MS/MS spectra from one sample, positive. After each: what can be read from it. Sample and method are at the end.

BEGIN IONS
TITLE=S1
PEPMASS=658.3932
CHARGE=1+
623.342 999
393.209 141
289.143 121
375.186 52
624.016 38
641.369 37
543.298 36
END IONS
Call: Ion formula probably C37H56NO9+. This scan alone may not settle the call. Eluted at 18.6 min.

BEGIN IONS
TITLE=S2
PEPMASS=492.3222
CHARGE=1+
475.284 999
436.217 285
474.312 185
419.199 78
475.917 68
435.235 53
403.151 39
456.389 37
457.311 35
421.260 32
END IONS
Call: Ion formula probably C28H47NO4P+. Another ion of the same compound would help confirm this. Eluted at 18.6 min.

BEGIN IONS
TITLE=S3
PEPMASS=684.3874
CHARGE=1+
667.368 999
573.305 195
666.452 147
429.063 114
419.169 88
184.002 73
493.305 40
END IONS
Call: Mass differences fit NH3 to 667.368. Candidate ion formulas, none certain: C42H54NO7+ (score 0.10, explains 64%). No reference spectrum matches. Eluted at 18.6 min.

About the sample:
Organism: Homo sapiens
Acquired on: LTQ Orbitrap Velos
Preparation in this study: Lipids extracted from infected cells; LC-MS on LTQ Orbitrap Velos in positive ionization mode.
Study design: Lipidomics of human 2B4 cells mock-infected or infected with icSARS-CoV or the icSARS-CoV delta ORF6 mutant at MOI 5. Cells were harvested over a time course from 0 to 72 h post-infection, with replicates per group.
Dose: MOI 5
Material: cells
Method: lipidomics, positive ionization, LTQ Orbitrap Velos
Treatment: mock infection
Time: 60 h post-infection
Strain: 2B4
Dataset: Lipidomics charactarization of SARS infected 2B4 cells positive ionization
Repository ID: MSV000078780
